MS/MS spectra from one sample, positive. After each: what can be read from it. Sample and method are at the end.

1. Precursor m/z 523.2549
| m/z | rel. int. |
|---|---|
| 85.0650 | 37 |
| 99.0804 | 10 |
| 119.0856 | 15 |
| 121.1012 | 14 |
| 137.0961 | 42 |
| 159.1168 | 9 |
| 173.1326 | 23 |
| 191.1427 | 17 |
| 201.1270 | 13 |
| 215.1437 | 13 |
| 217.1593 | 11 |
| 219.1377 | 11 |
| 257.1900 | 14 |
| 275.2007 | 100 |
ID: Ranked ion formulas (unconfirmed): C27H39O10+ (93% of fragment height). Assuming C27H39O10+: fragment formulas: 275.2007 C18H27O2+, 257.1900 C18H25O+, 219.1377 C14H19O2+, 217.1593 C15H21O+, 215.1437 C15H19O+, 201.1270 C14H17O+, 191.1427 C13H19O+, 173.1326 C13H17+, 159.1168 C12H15+, 137.0961 C9H13O+, 121.1012 C9H13+, 119.0856 C9H11+, 99.0804 C6H11O+, 85.0650 C5H9O+. RT 444 s.

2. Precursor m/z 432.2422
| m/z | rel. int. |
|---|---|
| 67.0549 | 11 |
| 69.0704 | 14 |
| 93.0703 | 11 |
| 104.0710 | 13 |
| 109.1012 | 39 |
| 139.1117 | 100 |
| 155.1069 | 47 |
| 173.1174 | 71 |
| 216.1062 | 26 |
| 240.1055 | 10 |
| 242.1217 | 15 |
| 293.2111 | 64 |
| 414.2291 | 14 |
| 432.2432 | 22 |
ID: Ranked ion formulas (unconfirmed): C21H38NO6S+ (89% of fragment height). Top candidate: [M+H]+ of C21H37NO6S. Assuming C21H38NO6S+: main product ions: 293.2111 C18H29O3+, 242.1217 C12H20NO2S+, 240.1055 C12H18NO2S+, 216.1062 C10H18NO2S+, 173.1174 C9H17O3+, 155.1069 C9H15O2+, 139.1117 C9H15O+, 109.1012 C8H13+, 104.0710 C4H10NO2+, 93.0703 C7H9+, 69.0704 C5H9+, 67.0549 C5H7+. RT 453 s.

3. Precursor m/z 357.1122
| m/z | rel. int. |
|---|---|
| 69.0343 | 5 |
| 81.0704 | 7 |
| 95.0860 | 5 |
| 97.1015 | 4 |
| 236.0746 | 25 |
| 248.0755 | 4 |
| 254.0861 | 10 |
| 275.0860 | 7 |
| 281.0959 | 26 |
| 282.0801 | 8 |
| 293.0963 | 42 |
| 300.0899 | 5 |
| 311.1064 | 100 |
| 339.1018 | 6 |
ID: Tentative composition C15H21N2O6S+. (p = 0.75). RT 457 s.
Annotated peaks: 69.0343 C4H5O+; 81.0704 C6H9+; 95.0860 C7H11+; 97.1015 C7H13+; 236.0746 C12H14NO2S+ (C3H7NO4 lost); 275.0860 C14H15N2O2S+ (CH6O4 lost); 281.0959 C13H17N2O3S+ (C2H4O3 lost); 282.0801 C13H16NO4S+ (C2H5NO2 lost); 293.0963 C14H17N2O3S+ (CH2O2 + H2O lost); 300.0899 C13H18NO5S+ (C2H3NO lost); 311.1064 C14H19N2O4S+ (CH2O2 lost); 339.1018 C15H19N2O5S+ (H2O lost)

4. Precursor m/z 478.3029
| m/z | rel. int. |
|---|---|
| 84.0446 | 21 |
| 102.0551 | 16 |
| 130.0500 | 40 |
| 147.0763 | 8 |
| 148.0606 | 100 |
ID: Fragments with one fitting formula: 148.0606 C5H10NO4+, 147.0763 C5H11N2O3+, 130.0500 C5H8NO3+, 102.0551 C4H8NO2+, 84.0446 C4H6NO+. Ranked ion formulas (unconfirmed): C24H40N5O5+ (82% of fragment height). RT 490 s.

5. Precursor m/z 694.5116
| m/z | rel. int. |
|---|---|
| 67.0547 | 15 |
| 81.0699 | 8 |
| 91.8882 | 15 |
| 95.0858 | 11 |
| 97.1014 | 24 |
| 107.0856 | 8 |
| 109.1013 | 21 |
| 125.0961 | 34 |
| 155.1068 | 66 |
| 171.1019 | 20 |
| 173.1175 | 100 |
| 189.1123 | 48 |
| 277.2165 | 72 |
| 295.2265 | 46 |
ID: Ranked ion formulas (unconfirmed): C36H72NO11+ (89% of fragment height). Top candidate: [M+NH4]+ of C36H68O11. Assuming C36H72NO11+: main product ions: 295.2265 C18H31O3+, 277.2165 C18H29O2+, 189.1123 C9H17O4+, 173.1175 C9H17O3+, 171.1019 C9H15O3+, 155.1068 C9H15O2+, 125.0961 C8H13O+, 109.1013 C8H13+, 107.0856 C8H11+, 97.1014 C7H13+, 95.0858 C7H11+, 81.0699 C6H9+, 67.0547 C5H7+. RT 521 s.

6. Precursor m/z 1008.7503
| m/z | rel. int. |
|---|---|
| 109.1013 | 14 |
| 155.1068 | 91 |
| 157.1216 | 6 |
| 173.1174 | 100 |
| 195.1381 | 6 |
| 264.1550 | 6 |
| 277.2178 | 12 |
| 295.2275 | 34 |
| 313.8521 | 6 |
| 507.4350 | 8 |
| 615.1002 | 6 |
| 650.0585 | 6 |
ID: Fragments with one fitting formula: 173.1174 C9H17O3+, 155.1068 C9H15O2+, 109.1013 C8H13+. RT 522 s.

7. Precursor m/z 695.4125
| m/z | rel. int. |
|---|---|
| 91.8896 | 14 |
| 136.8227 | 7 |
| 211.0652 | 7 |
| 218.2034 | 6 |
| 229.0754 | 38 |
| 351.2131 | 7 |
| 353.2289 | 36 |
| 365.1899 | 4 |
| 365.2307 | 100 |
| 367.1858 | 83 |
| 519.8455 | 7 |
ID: Tentative composition C36H64KO10+. This ion alone may not settle the call. RT 526 s.

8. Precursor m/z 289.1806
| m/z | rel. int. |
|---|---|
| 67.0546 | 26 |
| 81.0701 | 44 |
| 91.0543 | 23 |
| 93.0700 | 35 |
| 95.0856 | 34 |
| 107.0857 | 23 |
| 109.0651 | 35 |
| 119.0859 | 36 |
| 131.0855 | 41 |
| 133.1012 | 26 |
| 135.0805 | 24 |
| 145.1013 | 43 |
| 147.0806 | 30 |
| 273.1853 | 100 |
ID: The ion is C18H25O3+. (p = 0.95). RT 548 s.
Annotated peaks: 67.0546 C5H7+; 81.0701 C6H9+; 91.0543 C7H7+ (C11H18O3 lost); 93.0700 C7H9+ (C11H16O3 lost); 95.0856 C7H11+ (C11H14O3 lost); 107.0857 C8H11+ (C10H14O3 lost); 109.0651 C7H9O+ (C11H16O2 lost); 119.0859 C9H11+ (C9H14O3 lost); 131.0855 C10H11+ (C8H14O3 lost); 133.1012 C10H13+ (C8H12O3 lost); 135.0805 C9H11O+ (C9H14O2 lost); 145.1013 C11H13+ (C7H12O3 lost); 147.0806 C10H11O+ (C8H14O2 lost)

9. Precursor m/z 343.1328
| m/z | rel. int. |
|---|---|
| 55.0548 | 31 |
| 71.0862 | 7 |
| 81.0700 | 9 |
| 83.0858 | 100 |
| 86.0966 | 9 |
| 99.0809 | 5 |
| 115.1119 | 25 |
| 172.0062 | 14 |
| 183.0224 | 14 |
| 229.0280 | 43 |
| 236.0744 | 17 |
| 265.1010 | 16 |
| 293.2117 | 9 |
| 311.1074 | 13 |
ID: Tentative composition C15H23N2O5S+. (p = 0.53). RT 563 s.
Annotated peaks: 55.0548 C4H7+; 71.0862 C5H11+; 81.0700 C6H9+; 83.0858 C6H11+; 86.0966 C5H12N+; 99.0809 C6H11O+; 115.1119 C7H15O+; 172.0062 C6H6NO3S+ (C9H17NO2 lost); 229.0280 C8H9N2O4S+ (C7H14O lost); 236.0744 C12H14NO2S+ (C3H9NO3 lost); 265.1010 C13H17N2O2S+ (C2H6O3 lost); 311.1074 C14H19N2O4S+ (CH4O lost)

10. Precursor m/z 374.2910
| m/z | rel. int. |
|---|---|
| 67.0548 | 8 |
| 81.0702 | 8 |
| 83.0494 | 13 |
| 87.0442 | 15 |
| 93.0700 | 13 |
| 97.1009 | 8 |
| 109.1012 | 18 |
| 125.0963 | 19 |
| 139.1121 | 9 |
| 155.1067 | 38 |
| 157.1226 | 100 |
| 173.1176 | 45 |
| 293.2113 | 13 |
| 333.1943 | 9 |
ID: Tentative composition C20H40NO5+. (p = 0.69). RT 567 s.
Annotated peaks: 67.0548 C5H7+; 81.0702 C6H9+; 83.0494 C5H7O+; 87.0442 C4H7O2+; 93.0700 C7H9+; 97.1009 C7H13+; 109.1012 C8H13+; 125.0963 C8H13O+; 139.1121 C9H15O+; 155.1067 C9H15O2+; 157.1226 C9H17O2+; 173.1176 C9H17O3+; 293.2113 C18H29O3+ (C2H11NO2 lost)

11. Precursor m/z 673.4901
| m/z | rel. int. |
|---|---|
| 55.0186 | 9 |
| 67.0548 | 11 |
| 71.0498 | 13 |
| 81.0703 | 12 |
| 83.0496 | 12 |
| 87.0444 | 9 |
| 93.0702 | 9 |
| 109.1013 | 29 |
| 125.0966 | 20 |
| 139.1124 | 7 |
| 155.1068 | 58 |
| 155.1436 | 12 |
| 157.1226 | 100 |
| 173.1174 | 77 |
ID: Ranked ion formulas (unconfirmed): C37H69O10+ (93% of fragment height). Top candidate: [M+H]+ of C37H68O10. Assuming C37H69O10+: fragments: 173.1174 C9H17O3+, 157.1226 C9H17O2+, 155.1436 C10H19O+, 155.1068 C9H15O2+, 139.1124 C9H15O+, 125.0966 C8H13O+, 109.1013 C8H13+, 93.0702 C7H9+, 87.0444 C4H7O2+, 83.0496 C5H7O+, 81.0703 C6H9+, 71.0498 C4H7O+, 67.0548 C5H7+, 55.0186 C3H3O+. RT 569 s.

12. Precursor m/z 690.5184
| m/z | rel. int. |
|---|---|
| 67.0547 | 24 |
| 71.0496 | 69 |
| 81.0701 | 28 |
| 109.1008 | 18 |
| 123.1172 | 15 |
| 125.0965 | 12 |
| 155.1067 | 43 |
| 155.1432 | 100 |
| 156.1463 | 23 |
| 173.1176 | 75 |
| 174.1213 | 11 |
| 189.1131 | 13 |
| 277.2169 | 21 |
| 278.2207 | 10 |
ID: Fragments with one fitting formula: 173.1176 C9H17O3+, 155.1432 C10H19O+, 155.1067 C9H15O2+, 125.0965 C8H13O+, 123.1172 C9H15+, 109.1008 C8H13+, 81.0701 C6H9+, 71.0496 C4H7O+, 67.0547 C5H7+. RT 570 s.

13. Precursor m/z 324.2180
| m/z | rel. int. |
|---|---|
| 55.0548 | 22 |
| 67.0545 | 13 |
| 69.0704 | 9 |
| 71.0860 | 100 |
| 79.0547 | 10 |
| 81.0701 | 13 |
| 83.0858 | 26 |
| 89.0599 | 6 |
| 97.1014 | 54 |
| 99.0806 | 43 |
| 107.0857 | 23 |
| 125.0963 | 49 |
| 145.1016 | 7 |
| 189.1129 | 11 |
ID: Tentative composition C18H30NO4+. (p = 0.74). RT 603 s.
Annotated peaks: 55.0548 C4H7+; 67.0545 C5H7+; 69.0704 C5H9+; 71.0860 C5H11+; 79.0547 C6H7+; 81.0701 C6H9+; 83.0858 C6H11+; 97.1014 C7H13+; 99.0806 C6H11O+; 107.0857 C8H11+; 125.0963 C8H13O+ (C10H17NO3 lost); 145.1016 C11H13+ (C7H17NO4 lost); 189.1129 C9H17O4+ (C9H13N lost)

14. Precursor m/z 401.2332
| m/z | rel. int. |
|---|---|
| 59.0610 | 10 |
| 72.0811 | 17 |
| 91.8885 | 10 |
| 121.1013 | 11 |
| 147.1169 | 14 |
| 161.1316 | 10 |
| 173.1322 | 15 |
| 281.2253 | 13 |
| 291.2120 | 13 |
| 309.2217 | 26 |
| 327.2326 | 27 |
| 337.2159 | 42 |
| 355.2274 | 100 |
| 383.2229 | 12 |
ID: Mass differences fit H2O to 383.2229, CH2O2 to 355.2274, C2H2O3 to 327.2326. Fragments with one fitting formula: 173.1322 C13H17+, 147.1169 C11H15+, 121.1013 C9H13+, 72.0811 C4H10N+, 59.0610 C2H7N2+. RT 617 s.

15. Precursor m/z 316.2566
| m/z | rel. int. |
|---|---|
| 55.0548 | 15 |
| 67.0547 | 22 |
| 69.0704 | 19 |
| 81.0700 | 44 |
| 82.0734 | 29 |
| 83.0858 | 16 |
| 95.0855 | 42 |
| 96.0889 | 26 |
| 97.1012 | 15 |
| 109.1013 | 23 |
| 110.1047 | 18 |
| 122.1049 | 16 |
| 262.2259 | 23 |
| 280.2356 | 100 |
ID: The ion is C18H35O4+. The selected precursor is its M+1 isotope peak. RT 630 s.

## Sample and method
Acquired on: Q Exactive
Study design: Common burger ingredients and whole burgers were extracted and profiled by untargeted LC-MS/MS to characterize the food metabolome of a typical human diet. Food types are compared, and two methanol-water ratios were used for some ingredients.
Sample: extract: methanol-water 1:1; material: Tomato; method: reverse phase C18, positive ESI, Q Exactive
Data set: Burger ingredients common human diet
MassIVE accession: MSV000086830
